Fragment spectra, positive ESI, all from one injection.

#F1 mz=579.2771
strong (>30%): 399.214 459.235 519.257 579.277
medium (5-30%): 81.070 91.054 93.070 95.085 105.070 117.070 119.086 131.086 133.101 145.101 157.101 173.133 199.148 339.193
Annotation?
Ion formula probably C28H44NaO11+. Estimated probability 0.59. It comes off at 5.7 min.
Assigned peaks: m/z 579.277 C28H44NaO11+ (precursor); m/z 519.257 C26H40NaO9+; m/z 459.235 C24H36NaO7+; m/z 399.214 C22H32NaO5+; m/z 339.193 C20H28NaO3+; m/z 199.148 C15H19+; m/z 173.133 C13H17+; m/z 157.101 C12H13+; m/z 145.101 C11H13+; m/z 131.086 C10H11+; m/z 119.086 C9H11+; m/z 117.070 C9H9+; m/z 105.070 C8H9+; m/z 95.085 C7H11+; m/z 93.070 C7H9+; m/z 91.054 C7H7+; m/z 81.070 C6H9+

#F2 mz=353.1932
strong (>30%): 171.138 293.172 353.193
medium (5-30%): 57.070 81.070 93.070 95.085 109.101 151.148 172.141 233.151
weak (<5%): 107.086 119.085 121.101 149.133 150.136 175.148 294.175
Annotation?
C17H30NaO6+; most likely C17H30O6 as [M+Na]+. No structure assigned. This scan alone may not settle the call. Estimated probability 0.92. It comes off at 5.7 min.
Assigned peaks: m/z 353.193 C17H30NaO6+ (precursor); m/z 293.172 C15H26NaO4+; m/z 233.151 C13H22NaO2+; m/z 171.138 C10H19O2+; m/z 151.148 C11H19+; m/z 119.085 C9H11+; m/z 109.101 C8H13+; m/z 107.086 C8H11+; m/z 95.085 C7H11+; m/z 93.070 C7H9+; m/z 81.070 C6H9+; m/z 57.070 C4H9+

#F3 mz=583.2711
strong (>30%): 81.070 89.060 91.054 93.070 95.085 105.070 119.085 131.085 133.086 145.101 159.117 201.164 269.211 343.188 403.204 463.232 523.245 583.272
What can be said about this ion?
C27H44NaO12+; most likely C27H44O12 as [M+Na]+. No structure assigned. This ion alone may not settle the call. Estimated probability 0.72. It comes off at 5.7 min.
Assigned peaks: m/z 583.272 C27H44NaO12+ (precursor); m/z 343.188 C19H28NaO4+; m/z 269.211 C16H29O3+; m/z 201.164 C15H21+; m/z 159.117 C12H15+; m/z 145.101 C11H13+; m/z 131.085 C10H11+; m/z 119.085 C9H11+; m/z 105.070 C8H9+; m/z 95.085 C7H11+; m/z 93.070 C7H9+; m/z 91.054 C7H7+; m/z 89.060 C4H9O2+; m/z 81.070 C6H9+

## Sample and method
Organism: Homo sapiens
Instrument: Q Exactive
Study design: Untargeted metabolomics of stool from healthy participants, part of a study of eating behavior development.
Clinical group: healthy
Material: stool
Method: C18 RP-UHPLC, Q Exactive, positive mode
Extract: ethanol-water (9:1)
Data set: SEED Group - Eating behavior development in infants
